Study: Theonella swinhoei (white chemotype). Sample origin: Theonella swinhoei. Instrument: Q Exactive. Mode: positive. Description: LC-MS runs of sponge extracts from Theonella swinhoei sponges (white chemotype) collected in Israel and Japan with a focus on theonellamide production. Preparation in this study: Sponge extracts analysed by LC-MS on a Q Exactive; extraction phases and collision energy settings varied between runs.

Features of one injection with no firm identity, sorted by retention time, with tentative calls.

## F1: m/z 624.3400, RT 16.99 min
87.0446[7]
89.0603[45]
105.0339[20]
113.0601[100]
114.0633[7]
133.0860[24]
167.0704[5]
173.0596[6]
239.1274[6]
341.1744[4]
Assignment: Small ions: 113.0601 C6H9O2+, 89.0603 C4H9O2+, 87.0446 C4H7O2+. Commonly read as 89.0603 (polyethylene glycol unit), though other structures fit.

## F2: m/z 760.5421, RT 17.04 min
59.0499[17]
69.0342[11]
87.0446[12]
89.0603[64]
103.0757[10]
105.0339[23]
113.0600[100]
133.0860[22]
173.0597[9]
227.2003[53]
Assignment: Small ions: 113.0600 C6H9O2+, 103.0757 C5H11O2+, 89.0603 C4H9O2+, 87.0446 C4H7O2+, 69.0342 C4H5O+, 59.0499 C3H7O+. Commonly read as 89.0603 (polyethylene glycol unit), though other structures fit.

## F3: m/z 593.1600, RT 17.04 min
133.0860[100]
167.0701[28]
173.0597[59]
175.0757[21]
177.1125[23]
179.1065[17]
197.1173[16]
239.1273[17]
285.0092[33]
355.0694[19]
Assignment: No confident match or formula.

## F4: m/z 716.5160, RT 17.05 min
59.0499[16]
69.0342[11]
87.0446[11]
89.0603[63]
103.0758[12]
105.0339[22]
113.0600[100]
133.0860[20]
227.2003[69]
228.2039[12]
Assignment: Small ions: 113.0600 C6H9O2+, 103.0758 C5H11O2+, 89.0603 C4H9O2+, 87.0446 C4H7O2+, 69.0342 C4H5O+, 59.0499 C3H7O+. Commonly read as 89.0603 (polyethylene glycol unit), though other structures fit.

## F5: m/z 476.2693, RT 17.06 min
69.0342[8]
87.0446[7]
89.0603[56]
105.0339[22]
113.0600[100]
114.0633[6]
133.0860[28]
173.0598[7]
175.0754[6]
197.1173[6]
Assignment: Small ions: 113.0600 C6H9O2+, 89.0603 C4H9O2+, 87.0446 C4H7O2+, 69.0342 C4H5O+. Commonly read as 89.0603 (polyethylene glycol unit), though other structures fit.

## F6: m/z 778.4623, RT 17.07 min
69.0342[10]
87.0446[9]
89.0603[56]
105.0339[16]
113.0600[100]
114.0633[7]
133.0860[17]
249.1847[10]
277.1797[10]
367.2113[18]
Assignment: Small ions: 113.0600 C6H9O2+, 89.0603 C4H9O2+, 87.0446 C4H7O2+, 69.0342 C4H5O+. Commonly read as 89.0603 (polyethylene glycol unit), though other structures fit.

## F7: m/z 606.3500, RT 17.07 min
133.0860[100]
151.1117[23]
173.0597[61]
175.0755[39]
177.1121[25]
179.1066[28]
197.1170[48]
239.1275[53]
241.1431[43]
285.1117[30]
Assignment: Not annotated.

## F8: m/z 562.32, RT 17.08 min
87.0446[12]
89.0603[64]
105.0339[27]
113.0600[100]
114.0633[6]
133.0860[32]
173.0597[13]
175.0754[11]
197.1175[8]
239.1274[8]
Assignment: Small ions: 113.0600 C6H9O2+, 89.0603 C4H9O2+, 87.0446 C4H7O2+. Commonly read as 89.0603 (polyethylene glycol unit), though other structures fit.
